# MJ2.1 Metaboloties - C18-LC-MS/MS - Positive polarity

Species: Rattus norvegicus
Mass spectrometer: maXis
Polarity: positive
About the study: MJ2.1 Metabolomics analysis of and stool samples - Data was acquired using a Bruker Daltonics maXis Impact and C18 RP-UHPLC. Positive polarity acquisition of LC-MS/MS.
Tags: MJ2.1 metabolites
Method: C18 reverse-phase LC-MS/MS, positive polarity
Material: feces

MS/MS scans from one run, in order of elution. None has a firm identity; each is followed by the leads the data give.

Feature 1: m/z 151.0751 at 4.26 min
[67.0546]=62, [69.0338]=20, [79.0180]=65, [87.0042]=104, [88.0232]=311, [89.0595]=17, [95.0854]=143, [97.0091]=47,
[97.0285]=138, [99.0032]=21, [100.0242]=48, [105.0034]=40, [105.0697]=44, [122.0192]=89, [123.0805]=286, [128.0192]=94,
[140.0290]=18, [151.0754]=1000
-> Composition C9H11O2+; not identified further.
Peaks: 151.0754 C9H11O2+ (precursor); 123.0805 C8H11O+ loss of CO; 105.0697 C8H9+ loss of CH2O2; 97.0285 C5H5O2+ loss of C4H6; 95.0854 C7H11+ loss of C2O2; 79.0180 C5H3O+ loss of C4H8O; 69.0338 C4H5O+ loss of C5H6O; 67.0546 C5H7+ loss of C4H4O2

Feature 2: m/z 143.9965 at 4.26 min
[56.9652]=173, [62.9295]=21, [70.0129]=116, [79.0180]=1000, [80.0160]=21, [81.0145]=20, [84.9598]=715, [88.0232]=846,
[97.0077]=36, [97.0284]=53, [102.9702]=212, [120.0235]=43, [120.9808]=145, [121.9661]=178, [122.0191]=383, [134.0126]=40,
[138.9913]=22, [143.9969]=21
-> Fragments with one fitting formula: 97.0284 C5H5O2+, 79.0180 C5H3O+. Formula: undetermined. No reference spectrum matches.

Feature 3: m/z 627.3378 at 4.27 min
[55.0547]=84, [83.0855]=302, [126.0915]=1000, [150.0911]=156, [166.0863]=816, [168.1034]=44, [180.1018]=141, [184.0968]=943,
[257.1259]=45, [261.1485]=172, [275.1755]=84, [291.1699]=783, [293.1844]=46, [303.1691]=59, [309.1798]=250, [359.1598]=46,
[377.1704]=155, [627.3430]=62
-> Ion C33H47N4O8+, likely [M+H]+ of C33H46N4O8; structure open. Likely class: Tetrapyrroles and derivatives.
Peaks: 627.3430 C33H47N4O8+ (precursor); 377.1704 C19H25N2O6+; 359.1598 C19H23N2O5+; 309.1798 C16H25N2O4+; 291.1699 C16H23N2O3+; 275.1755 C16H23N2O2+; 261.1485 C16H21O3+; 184.0968 C9H14NO3+; 180.1018 C10H14NO2+; 166.0863 C9H12NO2+; 150.0911 C9H12NO+; 126.0915 C7H12NO+; 83.0855 C6H11+; 55.0547 C4H7+

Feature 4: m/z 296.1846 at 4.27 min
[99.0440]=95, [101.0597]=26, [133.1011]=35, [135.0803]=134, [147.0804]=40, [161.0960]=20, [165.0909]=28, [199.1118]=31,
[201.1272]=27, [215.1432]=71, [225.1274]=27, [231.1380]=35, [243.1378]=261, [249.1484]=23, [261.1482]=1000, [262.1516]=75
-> Best ion formula, uncertain: C16H26NO4+.
Peaks: 261.1482 C16H21O3+ loss of H2O + NH3; 243.1378 C16H19O2+ loss of 2 H2O + NH3; 215.1432 C15H19O+ loss of CH7NO3; 147.0804 C10H11O+; 135.0803 C9H11O+; 99.0440 C5H7O2+

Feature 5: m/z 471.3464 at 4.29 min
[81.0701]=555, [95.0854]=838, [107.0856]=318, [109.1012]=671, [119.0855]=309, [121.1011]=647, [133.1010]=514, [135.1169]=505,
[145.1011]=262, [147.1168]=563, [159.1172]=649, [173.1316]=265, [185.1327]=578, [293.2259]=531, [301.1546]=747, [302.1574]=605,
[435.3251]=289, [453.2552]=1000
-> Composition C30H47O4+; not identified further. A better scan would help confirm this.
Peaks: 435.3251 C30H43O2+ loss of 2 H2O; 293.2259 C22H29+; 185.1327 C14H17+; 173.1316 C13H17+; 159.1172 C12H15+; 147.1168 C11H15+; 145.1011 C11H13+; 135.1169 C10H15+; 133.1010 C10H13+; 121.1011 C9H13+; 119.0855 C9H11+; 109.1012 C8H13+; 107.0856 C8H11+; 95.0854 C7H11+; 81.0701 C6H9+

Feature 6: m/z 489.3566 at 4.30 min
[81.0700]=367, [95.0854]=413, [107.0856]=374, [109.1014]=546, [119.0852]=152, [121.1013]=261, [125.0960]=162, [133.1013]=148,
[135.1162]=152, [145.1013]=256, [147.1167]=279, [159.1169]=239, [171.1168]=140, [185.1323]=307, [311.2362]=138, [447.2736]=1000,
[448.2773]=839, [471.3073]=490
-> Composition C30H49O5+; not identified further.
Peaks: 311.2362 C22H31O+; 185.1323 C14H17+; 171.1168 C13H15+; 159.1169 C12H15+; 147.1167 C11H15+; 145.1013 C11H13+; 135.1162 C10H15+; 133.1013 C10H13+; 125.0960 C8H13O+; 121.1013 C9H13+; 119.0852 C9H11+; 109.1014 C8H13+; 107.0856 C8H11+; 95.0854 C7H11+; 81.0700 C6H9+

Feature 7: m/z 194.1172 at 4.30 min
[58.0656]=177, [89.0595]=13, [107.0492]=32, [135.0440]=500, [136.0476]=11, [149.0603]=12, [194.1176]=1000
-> Tentatively (4-carboxyphenyl)methyl-trimethylazanium, C[N+](C)(C)Cc1ccc(C(=O)O)cc1 (C11H16NO2, [M]+).
Possible structures for C11H16NO2 [M]+ (probability): (4-carboxyphenyl)methyl-trimethylazanium, C[N+](C)(C)Cc1ccc(C(=O)O)cc1, p=58%; (3-carboxyphenyl)methyl-trimethylazanium, C[N+](C)(C)Cc1cccc(C(=O)O)c1, p=6%; other, p=36%
Peaks: 194.1176 C11H16NO2+ (precursor); 135.0440 C8H7O2+ loss of C3H9N; 107.0492 C7H7O+ loss of C4H9NO; 58.0656 C3H8N+

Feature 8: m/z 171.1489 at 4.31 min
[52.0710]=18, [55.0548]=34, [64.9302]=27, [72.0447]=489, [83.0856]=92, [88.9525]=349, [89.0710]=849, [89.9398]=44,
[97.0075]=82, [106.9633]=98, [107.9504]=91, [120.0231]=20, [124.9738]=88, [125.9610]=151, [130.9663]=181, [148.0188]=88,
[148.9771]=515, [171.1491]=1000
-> Composition C9H19N2O+; not identified further.

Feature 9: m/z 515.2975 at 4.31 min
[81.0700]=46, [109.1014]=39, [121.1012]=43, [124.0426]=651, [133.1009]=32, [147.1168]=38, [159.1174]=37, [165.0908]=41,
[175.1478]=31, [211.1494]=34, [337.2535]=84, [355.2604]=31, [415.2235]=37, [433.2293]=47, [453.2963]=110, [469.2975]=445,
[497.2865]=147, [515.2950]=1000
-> Best ion formula, uncertain: C28H44NaO7+. A better scan would help confirm this.

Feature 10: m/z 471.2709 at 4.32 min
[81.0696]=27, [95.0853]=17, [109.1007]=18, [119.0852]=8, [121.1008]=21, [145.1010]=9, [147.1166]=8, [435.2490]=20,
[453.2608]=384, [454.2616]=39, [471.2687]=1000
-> Neutral losses: H2O to 453.2608. Tentative formulas, best first: C21H44O9P+ 0.50; C26H40NaO6+ 0.19; C23H39N2O8+ 0.18. The first would be C21H43O9P as [M+H]+. If C21H44O9P+: assigned ions: 453.2608 C21H42O8P+, 435.2490 C21H40O7P+, 121.1008 C9H13+, 109.1007 C8H13+, 95.0853 C7H11+, 81.0696 C6H9+. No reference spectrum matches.

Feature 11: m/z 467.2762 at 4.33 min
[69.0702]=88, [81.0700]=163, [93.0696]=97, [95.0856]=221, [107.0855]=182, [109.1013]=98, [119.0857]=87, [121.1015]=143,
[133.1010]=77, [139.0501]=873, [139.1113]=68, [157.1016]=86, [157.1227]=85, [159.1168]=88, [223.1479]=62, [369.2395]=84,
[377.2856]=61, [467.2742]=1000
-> Fragments with one fitting formula: 159.1168 C12H15+, 157.1227 C9H17O2+, 157.1016 C12H13+, 139.0501 C6H7N2O2+, 133.1010 C10H13+, 121.1015 C9H13+, 119.0857 C9H11+, 109.1013 C8H13+, 107.0855 C8H11+, 95.0856 C7H11+, 93.0696 C7H9+, 81.0700 C6H9+, 69.0702 C5H9+. Tentative formulas, best first: C25H35N6O3+ 0.21; C24H39N2O7+ 0.12. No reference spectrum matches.

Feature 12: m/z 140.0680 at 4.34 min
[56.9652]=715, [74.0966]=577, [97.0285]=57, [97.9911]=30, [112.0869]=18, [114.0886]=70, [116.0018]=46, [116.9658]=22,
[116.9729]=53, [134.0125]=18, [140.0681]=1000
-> Formula: undetermined. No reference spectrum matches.

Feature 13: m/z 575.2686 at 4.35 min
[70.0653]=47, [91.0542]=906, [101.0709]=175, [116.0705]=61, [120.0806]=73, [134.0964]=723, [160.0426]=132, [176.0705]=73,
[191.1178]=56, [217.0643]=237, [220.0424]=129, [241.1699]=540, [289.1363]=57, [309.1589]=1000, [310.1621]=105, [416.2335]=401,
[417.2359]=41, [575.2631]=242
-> [M+H]+ of C32H38N4O4S, probably CC1(C)SC(C(NC(=O)Cc2ccccc2)C(=O)N(CCNCc2ccccc2)Cc2ccccc2)NC1C(=O)O. Likely class: Carboxylic acids and derivatives.
Possible structures for C32H38N4O4S [M+H]+ (probability): CC1(C)SC(C(NC(=O)Cc2ccccc2)C(=O)N(CCNCc2ccccc2)Cc2ccccc2)NC1C(=O)O, p=75%; other, p=25%
Peaks: 575.2631 C32H39N4O4S+ (precursor); 416.2335 C26H30N3O2+ from *C(NC(=O)Cc1ccccc1)C(=O)N(CCNCc1ccccc1)Cc1ccccc1; 289.1363 C16H21N2OS+; 241.1699 C16H21N2+ from *N(CCNCc1ccccc1)Cc1ccccc1; 220.0424 C11H10NO2S+; 191.1178 C11H15N2O+; 176.0705 C10H10NO2+; 160.0426 C6H10NO2S+ from *C1NC(C(=O)O)C(C)(C)S1; 134.0964 C9H12N+ from *CCNCc1ccccc1; 120.0806 C8H10N+ from *CNCc1ccccc1; 116.0705 C5H10NO2+; 101.0709 C4H9N2O+; 91.0542 C7H7+ benzyl/tropylium; 70.0653 C4H8N+

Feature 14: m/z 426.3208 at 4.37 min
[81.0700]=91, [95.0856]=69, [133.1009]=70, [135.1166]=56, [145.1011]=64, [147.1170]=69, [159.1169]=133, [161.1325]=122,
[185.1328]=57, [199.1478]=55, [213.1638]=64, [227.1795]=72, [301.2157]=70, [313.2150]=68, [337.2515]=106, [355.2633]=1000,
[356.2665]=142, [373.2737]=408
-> [M+NH4]+ of C24H40O5, probably Muricholic acid, CC(CCC(=O)O)C1CCC2C3C(O)C(O)C4CC(O)CCC4(C)C3CCC12C. Likely class: Steroids and steroid derivatives.
Possible structures for C24H40O5 [M+NH4]+ (probability): Muricholic acid, CC(CCC(=O)O)C1CCC2C3C(O)C(O)C4CC(O)CCC4(C)C3CCC12C, p=72%; CC(CCC(=O)O)C1CCC2C3C(O)CC4CC(O)CCC4(C)C3C(O)CC12C, p=5%; other, p=23%
Peaks: 373.2737 C24H37O3+ loss of 2 H2O + NH3; 355.2633 C24H35O2+ loss of H9NO3; 337.2515 C24H33O+ loss of H11NO4; 313.2150 C21H29O2+; 227.1795 C17H23+; 213.1638 C16H21+; 199.1478 C15H19+; 185.1328 C14H17+; 161.1325 C12H17+; 159.1169 C12H15+; 147.1170 C11H15+; 145.1011 C11H13+; 135.1166 C10H15+; 133.1009 C10H13+; 95.0856 C7H11+; 81.0700 C6H9+

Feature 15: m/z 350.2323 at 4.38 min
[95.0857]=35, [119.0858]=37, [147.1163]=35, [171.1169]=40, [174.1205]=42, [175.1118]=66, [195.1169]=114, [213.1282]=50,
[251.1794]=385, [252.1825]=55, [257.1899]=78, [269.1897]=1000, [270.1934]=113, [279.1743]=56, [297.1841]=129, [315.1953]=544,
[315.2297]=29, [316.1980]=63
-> Tentatively CC(C)(O)c1ccc2c(c1)C(O)CC1C(C)(C(=O)O)CCCC21C or a related isomer (C20H28O4, [M+NH4]+).
Possible structures for C20H28O4 [M+NH4]+ (probability): CC(C)(O)c1ccc2c(c1)C(O)CC1C(C)(C(=O)O)CCCC21C, p=28%; CC(CO)c1ccc2c(c1)C(O)CC1C(C)(C(=O)O)CCCC21C, p=12%; 1beta,7beta-Dihydroxydehydroabietic acid, CC(C)c1ccc2c(c1)C(O)CC1C(C)(C(=O)O)CCC(O)C21C, p=5%; CC(C)(O)c1ccc2c(c1)CCC1C(C)(C(=O)O)CCC(O)C21C, p=3%; CC(O)(CO)c1ccc2c(c1)CCC1C(C)(C(=O)O)CCCC21C, p=3%; other, p=49%
Peaks: 315.1953 C20H27O3+ loss of H2O + NH3; 297.1841 C20H25O2+ loss of 2 H2O + NH3; 279.1743 C20H23O+ loss of H9NO3; 269.1897 C19H25O+ loss of CH7NO3; 257.1899 C18H25O+ loss of C2H7NO3; 251.1794 C19H23+ loss of CH9NO4; 175.1118 C12H15O+; 171.1169 C13H15+

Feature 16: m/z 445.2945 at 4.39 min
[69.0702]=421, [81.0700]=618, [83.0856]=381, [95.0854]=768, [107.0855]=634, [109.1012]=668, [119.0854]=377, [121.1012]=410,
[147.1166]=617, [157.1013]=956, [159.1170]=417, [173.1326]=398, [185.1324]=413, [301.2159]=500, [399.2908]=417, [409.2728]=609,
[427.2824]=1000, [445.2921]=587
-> Composition C27H41O5+; not identified further.
Peaks: 445.2921 C27H41O5+ (precursor); 409.2728 C27H37O3+ loss of 2 H2O; 399.2908 C26H39O3+ loss of CH2O2; 301.2159 C20H29O2+; 185.1324 C14H17+; 173.1326 C13H17+; 159.1170 C12H15+; 157.1013 C12H13+; 147.1166 C11H15+; 121.1012 C9H13+; 119.0854 C9H11+; 109.1012 C8H13+; 107.0855 C8H11+; 95.0854 C7H11+; 83.0856 C6H11+; 81.0700 C6H9+; 69.0702 C5H9+

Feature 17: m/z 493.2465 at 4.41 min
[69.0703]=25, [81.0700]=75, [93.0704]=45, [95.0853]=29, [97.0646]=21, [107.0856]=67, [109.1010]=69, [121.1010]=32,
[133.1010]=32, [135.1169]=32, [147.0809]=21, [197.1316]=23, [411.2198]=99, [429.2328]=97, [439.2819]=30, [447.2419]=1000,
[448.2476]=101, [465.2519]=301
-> Neutral losses: CO to 465.2519, CH2O2 to 447.2419. Fragments with one fitting formula: 109.1010 C8H13+, 107.0856 C8H11+, 81.0700 C6H9+. Formula: undetermined. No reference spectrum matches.

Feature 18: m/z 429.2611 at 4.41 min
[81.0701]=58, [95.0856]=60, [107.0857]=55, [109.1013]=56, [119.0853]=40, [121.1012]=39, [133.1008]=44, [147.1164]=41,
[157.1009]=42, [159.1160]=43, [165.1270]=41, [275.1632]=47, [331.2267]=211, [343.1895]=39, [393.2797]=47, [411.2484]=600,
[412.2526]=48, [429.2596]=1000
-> Ion C24H38NaO5+, likely [M+Na]+ of C24H38O5; structure open.

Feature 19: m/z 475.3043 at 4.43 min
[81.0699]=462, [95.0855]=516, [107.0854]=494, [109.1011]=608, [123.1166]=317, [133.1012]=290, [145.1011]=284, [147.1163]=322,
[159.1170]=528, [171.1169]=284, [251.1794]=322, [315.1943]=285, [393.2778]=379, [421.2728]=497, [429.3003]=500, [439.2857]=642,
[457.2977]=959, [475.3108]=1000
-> Neutral losses: CH2O2 to 429.3003, 3 H2O to 421.2728. Fragments with one fitting formula: 171.1169 C13H15+, 159.1170 C12H15+, 147.1163 C11H15+, 145.1011 C11H13+, 133.1012 C10H13+, 123.1166 C9H15+, 109.1011 C8H13+, 107.0854 C8H11+, 95.0855 C7H11+, 81.0699 C6H9+. Formula: undetermined. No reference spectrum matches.

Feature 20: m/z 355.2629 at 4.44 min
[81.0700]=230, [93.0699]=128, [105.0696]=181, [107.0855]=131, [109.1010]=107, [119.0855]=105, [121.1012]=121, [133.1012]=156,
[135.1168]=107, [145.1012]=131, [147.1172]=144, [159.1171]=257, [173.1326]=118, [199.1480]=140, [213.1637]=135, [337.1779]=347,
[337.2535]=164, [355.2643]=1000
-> Composition C24H35O2+; not identified further. Likely class: Steroids and steroid derivatives. Possibly formed in the source.
Peaks: 355.2643 C24H35O2+ (precursor); 337.2535 C24H33O+ loss of H2O; 213.1637 C16H21+; 199.1480 C15H19+; 173.1326 C13H17+; 159.1171 C12H15+; 147.1172 C11H15+; 145.1012 C11H13+; 135.1168 C10H15+; 133.1012 C10H13+; 121.1012 C9H13+; 119.0855 C9H11+; 109.1010 C8H13+; 107.0855 C8H11+; 105.0696 C8H9+; 93.0699 C7H9+; 81.0700 C6H9+

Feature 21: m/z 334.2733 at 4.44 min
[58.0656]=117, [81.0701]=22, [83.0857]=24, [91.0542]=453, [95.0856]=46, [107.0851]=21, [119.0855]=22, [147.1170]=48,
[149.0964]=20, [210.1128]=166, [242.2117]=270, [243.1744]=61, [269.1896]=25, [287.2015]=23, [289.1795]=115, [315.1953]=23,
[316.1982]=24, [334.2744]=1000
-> Ion C21H36NO2+, likely [M]+ of C21H36NO2; structure open.
Possible structures (probability): C[N+](C)(CCCCCCCCCCCC(=O)O)Cc1ccccc1 as [M]+ (in silico), p=19%; pregnenolone, CC(=O)C1CCC2C3CC=C4CC(O)CCC4(C)C3CCC12C as [M+NH4]+, p=4%; other, p=77%
Peaks: 334.2744 C21H36NO2+ (precursor); 242.2117 C14H28NO2+ loss of C7H8; 149.0964 C10H13O+; 147.1170 C11H15+; 119.0855 C9H11+; 107.0851 C8H11+; 95.0856 C7H11+; 91.0542 C7H7+; 83.0857 C6H11+; 81.0701 C6H9+; 58.0656 C3H8N+

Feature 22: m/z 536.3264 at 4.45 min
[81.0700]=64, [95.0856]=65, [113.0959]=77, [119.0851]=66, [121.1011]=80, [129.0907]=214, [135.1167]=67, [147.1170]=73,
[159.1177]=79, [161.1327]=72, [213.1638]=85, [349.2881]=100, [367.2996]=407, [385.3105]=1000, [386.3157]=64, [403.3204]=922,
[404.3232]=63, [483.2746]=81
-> Best ion formula, uncertain: C26H50NO8S+.

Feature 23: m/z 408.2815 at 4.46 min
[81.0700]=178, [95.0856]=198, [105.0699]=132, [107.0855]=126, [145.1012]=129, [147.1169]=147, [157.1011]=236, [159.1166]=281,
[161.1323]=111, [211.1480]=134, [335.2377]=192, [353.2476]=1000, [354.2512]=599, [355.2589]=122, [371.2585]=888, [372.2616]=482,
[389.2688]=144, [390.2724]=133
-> Neutral losses: H2O to 390.2724, 2 H2O to 372.2616, 3 H2O to 354.2512. Fragments with one fitting formula: 161.1323 C12H17+, 159.1166 C12H15+, 157.1011 C12H13+, 147.1169 C11H15+, 145.1012 C11H13+, 107.0855 C8H11+, 105.0699 C8H9+, 95.0856 C7H11+, 81.0700 C6H9+. Formula: undetermined. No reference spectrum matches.

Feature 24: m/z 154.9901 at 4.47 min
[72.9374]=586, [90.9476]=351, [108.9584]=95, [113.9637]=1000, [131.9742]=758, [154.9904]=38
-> Likely inorganic or metal-containing ion.

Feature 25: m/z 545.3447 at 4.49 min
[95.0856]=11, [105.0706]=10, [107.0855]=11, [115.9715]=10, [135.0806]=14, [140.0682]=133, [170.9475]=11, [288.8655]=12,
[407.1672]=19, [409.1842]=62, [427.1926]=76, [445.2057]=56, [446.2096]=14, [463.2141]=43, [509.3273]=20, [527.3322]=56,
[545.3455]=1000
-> Best ion formula, uncertain: C30H50NaO7+.
